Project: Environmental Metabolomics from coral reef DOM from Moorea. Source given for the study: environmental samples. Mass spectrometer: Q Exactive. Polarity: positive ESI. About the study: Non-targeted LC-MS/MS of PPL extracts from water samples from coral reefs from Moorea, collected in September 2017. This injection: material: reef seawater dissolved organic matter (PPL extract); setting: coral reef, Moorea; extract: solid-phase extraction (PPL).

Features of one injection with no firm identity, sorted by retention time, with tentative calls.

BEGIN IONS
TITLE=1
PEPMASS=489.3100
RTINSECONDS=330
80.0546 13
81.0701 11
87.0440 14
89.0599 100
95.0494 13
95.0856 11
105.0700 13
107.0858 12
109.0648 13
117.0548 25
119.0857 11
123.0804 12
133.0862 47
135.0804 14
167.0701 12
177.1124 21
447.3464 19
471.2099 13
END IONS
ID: Fragments with one fitting formula: 135.0804 C9H11O+, 133.0862 C6H13O3+, 123.0804 C8H11O+, 119.0857 C9H11+, 117.0548 C5H9O3+, 109.0648 C7H9O+, 107.0858 C8H11+, 105.0700 C8H9+, 95.0856 C7H11+, 95.0494 C6H7O+, 89.0599 C4H9O2+, 87.0440 C4H7O2+, 81.0701 C6H9+.

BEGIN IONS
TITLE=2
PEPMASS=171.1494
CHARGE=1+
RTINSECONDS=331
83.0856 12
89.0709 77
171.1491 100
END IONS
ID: Ion C9H19N2O+, likely [M+H]+ of C9H18N2O; structure open.
Annotated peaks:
171.1491 = C9H19N2O+ precursor
89.0709 = C3H9N2O+ (C6H10 lost)
83.0856 = C6H11+ (C3H8N2O lost)
Candidates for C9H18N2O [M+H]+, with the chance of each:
2-amino-N-cyclohexylpropanamide, CC(N)C(=O)NC1CCCCC1 0.08
2-(methylamino)-N-(1-methylcyclopentyl)acetamide, CNCC(=O)NC1(C)CCCC1 0.04
1-Cyclohexyl-3-ethylurea, CCNC(=O)NC1CCCCC1 0.04
none of these 0.84

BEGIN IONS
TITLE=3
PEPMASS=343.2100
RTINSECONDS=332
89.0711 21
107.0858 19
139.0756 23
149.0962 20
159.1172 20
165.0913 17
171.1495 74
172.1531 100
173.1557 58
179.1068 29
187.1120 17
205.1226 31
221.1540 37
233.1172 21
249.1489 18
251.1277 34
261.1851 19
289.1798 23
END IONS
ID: Fragments with one fitting formula: 171.1495 C9H19N2O+, 165.0913 C10H13O2+, 159.1172 C12H15+, 149.0962 C10H13O+, 139.0756 C8H11O2+, 107.0858 C8H11+, 89.0711 C3H9N2O+.

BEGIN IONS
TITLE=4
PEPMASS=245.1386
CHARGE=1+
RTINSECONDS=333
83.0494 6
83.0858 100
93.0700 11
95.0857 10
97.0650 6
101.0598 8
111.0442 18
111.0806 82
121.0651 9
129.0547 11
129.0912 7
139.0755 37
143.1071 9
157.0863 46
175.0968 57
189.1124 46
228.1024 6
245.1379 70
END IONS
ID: Ion C12H21O5+, likely [M+H]+ of C12H20O5; structure open.
Annotated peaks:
245.1379 = C12H21O5+ precursor
189.1124 = C9H17O4+ (C3H4O lost)
175.0968 = C8H15O4+ (C4H6O lost)
157.0863 = C8H13O3+ (C4H8O2 lost)
143.1071 = C8H15O2+ (C4H6O3 lost)
139.0755 = C8H11O2+ (C4H10O3 lost)
129.0912 = C7H13O2+ (C5H8O3 lost)
129.0547 = C6H9O3+ (C6H12O2 lost)
121.0651 = C8H9O+ (C4H12O4 lost)
111.0806 = C7H11O+ (C5H10O4 lost)
111.0442 = C6H7O2+ (C6H14O3 lost)
101.0598 = C5H9O2+ (C7H12O3 lost)
97.0650 = C6H9O+ (C6H12O4 lost)
95.0857 = C7H11+ (C5H10O5 lost)
93.0700 = C7H9+ (C5H12O5 lost)
83.0858 = C6H11+ (C6H10O5 lost)
83.0494 = C5H7O+ (C7H14O4 lost)

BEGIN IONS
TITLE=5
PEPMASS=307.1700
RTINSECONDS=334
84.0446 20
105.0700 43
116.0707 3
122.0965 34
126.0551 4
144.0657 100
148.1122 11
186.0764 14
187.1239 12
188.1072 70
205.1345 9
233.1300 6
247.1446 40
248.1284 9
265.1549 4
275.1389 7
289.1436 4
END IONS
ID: Fragments with one fitting formula: 148.1122 C10H14N+, 144.0657 C6H10NO3+, 122.0965 C8H12N+, 105.0700 C8H9+, 84.0446 C4H6NO+.

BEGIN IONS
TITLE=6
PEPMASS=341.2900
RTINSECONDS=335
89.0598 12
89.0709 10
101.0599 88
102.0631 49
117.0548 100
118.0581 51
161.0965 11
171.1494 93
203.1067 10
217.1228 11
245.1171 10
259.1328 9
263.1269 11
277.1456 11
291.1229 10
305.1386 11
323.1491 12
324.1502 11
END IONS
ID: Ion formula probably C18H37N4O2+.

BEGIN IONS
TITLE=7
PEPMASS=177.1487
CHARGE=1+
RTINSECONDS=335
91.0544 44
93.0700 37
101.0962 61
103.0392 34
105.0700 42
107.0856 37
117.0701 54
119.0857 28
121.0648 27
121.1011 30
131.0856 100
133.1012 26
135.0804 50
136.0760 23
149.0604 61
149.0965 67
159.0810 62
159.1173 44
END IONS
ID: Ion C9H21O3+, likely [M+H]+ of C9H20O3; structure open.

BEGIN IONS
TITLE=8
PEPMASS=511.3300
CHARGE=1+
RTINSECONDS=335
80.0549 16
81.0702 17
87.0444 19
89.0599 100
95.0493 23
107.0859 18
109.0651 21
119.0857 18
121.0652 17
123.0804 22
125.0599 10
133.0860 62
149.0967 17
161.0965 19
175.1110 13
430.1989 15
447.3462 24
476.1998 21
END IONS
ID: Fragments with one fitting formula: 149.0967 C10H13O+, 133.0860 C6H13O3+, 125.0599 C7H9O2+, 123.0804 C8H11O+, 121.0652 C8H9O+, 119.0857 C9H11+, 109.0651 C7H9O+, 107.0859 C8H11+, 95.0493 C6H7O+, 89.0599 C4H9O2+, 87.0444 C4H7O2+, 81.0702 C6H9+. Candidate ion formulas, none certain: C25H51O8S+, score 0.38.

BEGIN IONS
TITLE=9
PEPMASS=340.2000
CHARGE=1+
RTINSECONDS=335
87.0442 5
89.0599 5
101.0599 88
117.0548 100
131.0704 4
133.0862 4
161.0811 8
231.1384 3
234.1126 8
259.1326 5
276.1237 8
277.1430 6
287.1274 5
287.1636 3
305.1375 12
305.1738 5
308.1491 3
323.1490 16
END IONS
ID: Fragments with one fitting formula: 161.0811 C7H13O4+, 117.0548 C5H9O3+, 101.0599 C5H9O2+, 89.0599 C4H9O2+.

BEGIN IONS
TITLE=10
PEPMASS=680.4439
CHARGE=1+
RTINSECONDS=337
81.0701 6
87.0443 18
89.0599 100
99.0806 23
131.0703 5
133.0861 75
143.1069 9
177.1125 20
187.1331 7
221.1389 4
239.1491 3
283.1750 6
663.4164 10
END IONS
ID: Tentatively OCCOCCOCCOCCOCCOCCOCCCCOCCOCCOCCOCCOCCOCCOCCO or a related isomer (C30H62O15, [M+NH4]+). Likely class: Organooxygen compounds.
Annotated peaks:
663.4164 = C30H63O15+ (NH3 lost)
283.1750 = C12H27O7+
187.1331 = C10H19O3+
177.1125 = C8H17O4+
143.1069 = C8H15O2+
133.0861 = C6H13O3+
131.0703 = C6H11O3+
99.0806 = C6H11O+
89.0599 = C4H9O2+
87.0443 = C4H7O2+
81.0701 = C6H9+
Candidates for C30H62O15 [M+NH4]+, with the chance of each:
CCOCCOCCOCCOCCOCCOCCOCCOCCOCCOCCOCCOCCOCCOCCO 0.30
OCCOCCOCCOCCOCCOCCOCCCCOCCOCCOCCOCCOCCOCCOCCO 0.17
none of these 0.53

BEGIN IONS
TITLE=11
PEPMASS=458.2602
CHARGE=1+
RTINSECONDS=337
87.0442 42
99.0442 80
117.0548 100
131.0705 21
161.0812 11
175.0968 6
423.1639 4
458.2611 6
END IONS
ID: Tentatively COC(=O)CCOCCOCCOCCOCCOCCOCCOCC(=O)OC or a related isomer (C19H36O11, [M+NH4]+). Likely class: Carboxylic acids and derivatives.
Annotated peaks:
458.2611 = C19H40NO11+ precursor
175.0968 = C8H15O4+
161.0812 = C7H13O4+
131.0705 = C6H11O3+
117.0548 = C5H9O3+
99.0442 = C5H7O2+
87.0442 = C4H7O2+
Candidates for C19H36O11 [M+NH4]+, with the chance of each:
COC(=O)CCOCCOCCOCCOCCOCCOCCOCCC(=O)O 0.22
COC(=O)CCOCCOCCOCCOCCOCCOCCOCC(=O)OC 0.14
none of these 0.64

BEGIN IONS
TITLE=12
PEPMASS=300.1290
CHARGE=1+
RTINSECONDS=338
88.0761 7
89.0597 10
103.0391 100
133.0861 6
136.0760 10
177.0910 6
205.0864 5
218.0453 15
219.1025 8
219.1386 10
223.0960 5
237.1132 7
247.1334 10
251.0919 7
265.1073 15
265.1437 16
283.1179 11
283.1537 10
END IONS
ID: Ion formula probably C10H22NO9+. This spectrum alone may not be enough to confirm it.
Annotated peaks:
133.0861 = C6H13O3+ (C4H9NO6 lost)
103.0391 = C4H7O3+ (C6H15NO6 lost)
89.0597 = C4H9O2+

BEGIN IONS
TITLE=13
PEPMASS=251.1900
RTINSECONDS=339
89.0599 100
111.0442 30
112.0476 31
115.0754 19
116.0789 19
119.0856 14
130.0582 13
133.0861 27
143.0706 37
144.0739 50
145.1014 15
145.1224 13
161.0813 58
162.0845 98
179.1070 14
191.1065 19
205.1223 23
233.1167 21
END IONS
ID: Unassigned.

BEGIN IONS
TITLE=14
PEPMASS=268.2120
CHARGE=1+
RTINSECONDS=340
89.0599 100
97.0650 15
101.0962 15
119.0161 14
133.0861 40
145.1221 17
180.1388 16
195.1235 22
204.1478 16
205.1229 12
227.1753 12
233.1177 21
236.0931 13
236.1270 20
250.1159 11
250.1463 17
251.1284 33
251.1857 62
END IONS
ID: Tentatively Tetraethyleneglycol monobutyl ether, CCCCOCCOCCOCCOCCO (C12H26O5, [M+NH4]+). Likely class: Organooxygen compounds.
Annotated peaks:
251.1857 = C12H27O5+ (NH3 lost)
195.1235 = C8H19O5+ (C4H11N lost)
180.1388 = C11H18NO+ (CH12O4 lost)
145.1221 = C8H17O2+ (C4H13NO3 lost)
133.0861 = C6H13O3+ (C6H17NO2 lost)
101.0962 = C6H13O+ (C6H17NO4 lost)
97.0650 = C6H9O+ (C6H21NO4 lost)
89.0599 = C4H9O2+ (C8H21NO3 lost)
Candidates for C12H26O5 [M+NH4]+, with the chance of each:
Tetraethyleneglycol monobutyl ether, CCCCOCCOCCOCCOCCO 0.67
none of these 0.33

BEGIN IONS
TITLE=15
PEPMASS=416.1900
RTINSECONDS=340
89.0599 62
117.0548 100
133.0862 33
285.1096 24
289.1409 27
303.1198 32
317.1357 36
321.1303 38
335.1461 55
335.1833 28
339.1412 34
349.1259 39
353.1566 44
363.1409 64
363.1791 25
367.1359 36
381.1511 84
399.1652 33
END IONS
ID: Fragments with one fitting formula: 133.0862 C6H13O3+, 117.0548 C5H9O3+, 89.0599 C4H9O2+. Candidate ion formulas, none certain: C17H31NNaO9+, score 0.16.

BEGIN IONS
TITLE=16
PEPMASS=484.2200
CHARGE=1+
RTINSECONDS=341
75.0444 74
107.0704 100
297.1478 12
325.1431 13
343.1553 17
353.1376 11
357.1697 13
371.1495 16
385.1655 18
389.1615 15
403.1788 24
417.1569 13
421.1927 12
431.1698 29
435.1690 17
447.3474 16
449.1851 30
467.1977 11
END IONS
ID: Ion C23H34NO10+, likely [M+NH4]+ of C23H30O10; structure open.
Annotated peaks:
431.1698 = C23H27O8+ (2 H2O + NH3 lost)
385.1655 = C22H25O6+ (CH9NO4 lost)
371.1495 = C21H23O6+ (C2H11NO4 lost)
357.1697 = C21H25O5+ (C2H9NO5 lost)
353.1376 = C21H21O5+ (C2H13NO5 lost)
343.1553 = C20H23O5+ (C3H11NO5 lost)
325.1431 = C20H21O4+ (C3H13NO6 lost)
107.0704 = C4H11O3+
75.0444 = C3H7O2+

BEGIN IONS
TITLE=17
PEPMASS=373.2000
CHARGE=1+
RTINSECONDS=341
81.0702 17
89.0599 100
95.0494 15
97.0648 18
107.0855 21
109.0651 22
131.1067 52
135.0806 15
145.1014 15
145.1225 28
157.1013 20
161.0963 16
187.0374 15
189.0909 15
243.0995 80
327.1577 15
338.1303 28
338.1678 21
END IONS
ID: Ion formula probably C22H29O5+. May be an in-source fragment.
Annotated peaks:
189.0909 = C12H13O2+ (C10H16O3 lost)
161.0963 = C11H13O+
157.1013 = C12H13+
145.1225 = C8H17O2+
145.1014 = C11H13+
135.0806 = C9H11O+
131.1067 = C7H15O2+
109.0651 = C7H9O+
107.0855 = C8H11+
97.0648 = C6H9O+
95.0494 = C6H7O+
81.0702 = C6H9+

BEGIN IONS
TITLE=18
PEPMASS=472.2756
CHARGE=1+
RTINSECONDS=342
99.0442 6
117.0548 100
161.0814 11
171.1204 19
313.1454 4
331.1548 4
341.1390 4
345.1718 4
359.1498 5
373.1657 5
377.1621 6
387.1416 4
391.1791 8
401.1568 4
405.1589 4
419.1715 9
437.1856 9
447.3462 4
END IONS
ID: Ion formula probably C20H42NO11+.
Annotated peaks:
161.0814 = C7H13O4+
117.0548 = C5H9O3+
99.0442 = C5H7O2+
Candidates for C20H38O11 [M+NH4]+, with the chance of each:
Methyl cellulose, COCC1OC(OC2C(COC)OC(OC)C(OC)C2OC)C(OC)C(OC)C1OC 0.19
CCOC1OC(OC)C(OC)C(OC)C1OC1OC(COC)C(OC)C(OC)C1OC 0.12
COCC(OC)C(OC1OC(COC)C(OC)C(OC)C1OC)C(OC)C(C=O)OC 0.06
COCC1OC(OC2(COC)OC(COC)C(OC)C2OC)C(OC)C(OC)C1OC 0.04
COC1OC(COC2OC(CCO)C(OC)C(OC)C2OC)C(OC)C(OC)C1OC 0.04
none of these 0.55

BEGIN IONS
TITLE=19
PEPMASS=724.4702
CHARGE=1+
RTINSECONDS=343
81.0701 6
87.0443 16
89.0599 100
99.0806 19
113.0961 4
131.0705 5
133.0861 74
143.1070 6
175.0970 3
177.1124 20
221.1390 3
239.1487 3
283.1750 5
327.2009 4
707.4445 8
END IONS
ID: Ion C32H70NO16+, likely [M+NH4]+ of C32H66O16; structure open. Likely class: Organooxygen compounds.
Annotated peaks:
707.4445 = C32H67O16+ (NH3 lost)
283.1750 = C12H27O7+
177.1124 = C8H17O4+
143.1070 = C8H15O2+
133.0861 = C6H13O3+
131.0705 = C6H11O3+
99.0806 = C6H11O+
89.0599 = C4H9O2+
87.0443 = C4H7O2+
81.0701 = C6H9+

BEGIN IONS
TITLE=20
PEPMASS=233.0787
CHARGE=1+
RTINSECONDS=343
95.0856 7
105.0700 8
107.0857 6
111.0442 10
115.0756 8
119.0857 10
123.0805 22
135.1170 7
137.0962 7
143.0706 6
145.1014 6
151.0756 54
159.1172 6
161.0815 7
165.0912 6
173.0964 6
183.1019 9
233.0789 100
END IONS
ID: Ion formula probably C11H14NaO4+.
Annotated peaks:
233.0789 = C11H14NaO4+ precursor
165.0912 = C10H13O2+ (CHNaO2 lost)
161.0815 = C7H13O4+ (C4HNa lost)
151.0756 = C9H11O2+ (C2H3NaO2 lost)
143.0706 = C7H11O3+ (C4H3NaO lost)
137.0962 = C9H13O+ (C2HNaO3 lost)
123.0805 = C8H11O+ (C3H3NaO3 lost)
119.0857 = C9H11+ (C2H3NaO4 lost)
115.0756 = C6H11O2+ (C5H3NaO2 lost)
111.0442 = C6H7O2+ (C5H7NaO2 lost)
107.0857 = C8H11+ (C3H3NaO4 lost)
105.0700 = C8H9+ (C3H5NaO4 lost)
95.0856 = C7H11+ (C4H3NaO4 lost)

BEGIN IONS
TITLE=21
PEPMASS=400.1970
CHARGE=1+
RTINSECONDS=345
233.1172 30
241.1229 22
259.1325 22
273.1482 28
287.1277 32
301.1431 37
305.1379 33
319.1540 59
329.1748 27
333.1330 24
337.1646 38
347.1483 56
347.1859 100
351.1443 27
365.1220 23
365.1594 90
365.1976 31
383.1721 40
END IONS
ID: Ion C19H30NO8+, likely [M+NH4]+ of C19H26O8; structure open.
Annotated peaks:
365.1594 = C19H25O7+ (H2O + NH3 lost)
351.1443 = C18H23O7+ (CH7NO lost)
347.1483 = C19H23O6+ (2 H2O + NH3 lost)
337.1646 = C18H25O6+ (CH5NO2 lost)
333.1330 = C18H21O6+ (CH9NO2 lost)
319.1540 = C18H23O5+ (CH7NO3 lost)
305.1379 = C17H21O5+ (C2H9NO3 lost)
301.1431 = C18H21O4+ (CH9NO4 lost)
287.1277 = C17H19O4+ (C2H11NO4 lost)
273.1482 = C17H21O3+ (C2H9NO5 lost)
259.1325 = C16H19O3+ (C3H11NO5 lost)
241.1229 = C16H17O2+ (C3H13NO6 lost)
233.1172 = C14H17O3+ (C5H13NO5 lost)

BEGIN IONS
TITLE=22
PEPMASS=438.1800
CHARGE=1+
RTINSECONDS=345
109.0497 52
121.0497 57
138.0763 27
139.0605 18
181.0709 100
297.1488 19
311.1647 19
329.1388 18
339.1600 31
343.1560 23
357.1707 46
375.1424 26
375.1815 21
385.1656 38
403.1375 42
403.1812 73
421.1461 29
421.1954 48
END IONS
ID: Fragments with one fitting formula: 121.0497 C4H9O4+, 109.0497 C3H9O4+.

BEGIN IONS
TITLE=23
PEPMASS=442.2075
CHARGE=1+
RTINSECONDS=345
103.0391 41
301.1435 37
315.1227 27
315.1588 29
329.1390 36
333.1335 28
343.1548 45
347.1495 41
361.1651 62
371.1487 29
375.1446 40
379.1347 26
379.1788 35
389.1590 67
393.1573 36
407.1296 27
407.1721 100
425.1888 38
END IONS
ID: Ion C21H32NO9+, likely [M+NH4]+ of C21H28O9; structure open.
Annotated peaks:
389.1590 = C21H25O7+ (2 H2O + NH3 lost)
375.1446 = C20H23O7+ (CH9NO2 lost)
371.1487 = C21H23O6+ (H9NO3 lost)
361.1651 = C20H25O6+ (CH7NO3 lost)
347.1495 = C19H23O6+ (C2H9NO3 lost)
343.1548 = C20H23O5+ (CH9NO4 lost)
333.1335 = C18H21O6+ (C3H11NO3 lost)
329.1390 = C19H21O5+ (C2H11NO4 lost)
315.1588 = C19H23O4+ (C2H9NO5 lost)
315.1227 = C18H19O5+ (C3H13NO4 lost)
301.1435 = C18H21O4+ (C3H11NO5 lost)
103.0391 = C4H7O3+

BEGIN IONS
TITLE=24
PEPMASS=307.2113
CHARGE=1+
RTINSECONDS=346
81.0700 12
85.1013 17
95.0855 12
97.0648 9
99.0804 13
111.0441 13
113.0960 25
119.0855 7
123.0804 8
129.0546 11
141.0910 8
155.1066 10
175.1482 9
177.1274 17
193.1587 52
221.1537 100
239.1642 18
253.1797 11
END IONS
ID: Composition C15H31O6+; not identified further. A better scan would help confirm this.
Annotated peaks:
253.1797 = C15H25O3+ (3 H2O lost)
239.1642 = C14H23O3+ (CH8O3 lost)
221.1537 = C14H21O2+ (CH10O4 lost)
193.1587 = C13H21O+ (C2H10O5 lost)
177.1274 = C12H17O+ (C3H14O5 lost)
175.1482 = C13H19+ (C2H12O6 lost)
155.1066 = C9H15O2+ (C6H16O4 lost)
141.0910 = C8H13O2+ (C7H18O4 lost)
129.0546 = C6H9O3+ (C9H22O3 lost)
123.0804 = C8H11O+ (C7H20O5 lost)
119.0855 = C9H11+ (C6H20O6 lost)
113.0960 = C7H13O+ (C8H18O5 lost)
111.0441 = C6H7O2+ (C9H24O4 lost)
99.0804 = C6H11O+
97.0648 = C6H9O+
95.0855 = C7H11+
85.1013 = C6H13+
81.0700 = C6H9+

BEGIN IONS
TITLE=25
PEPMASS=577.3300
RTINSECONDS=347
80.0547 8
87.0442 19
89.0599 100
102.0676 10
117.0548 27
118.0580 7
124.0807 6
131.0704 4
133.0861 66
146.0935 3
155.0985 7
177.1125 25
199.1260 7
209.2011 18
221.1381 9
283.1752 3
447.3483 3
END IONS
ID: Fragments with one fitting formula: 133.0861 C6H13O3+, 117.0548 C5H9O3+, 89.0599 C4H9O2+, 87.0442 C4H7O2+.
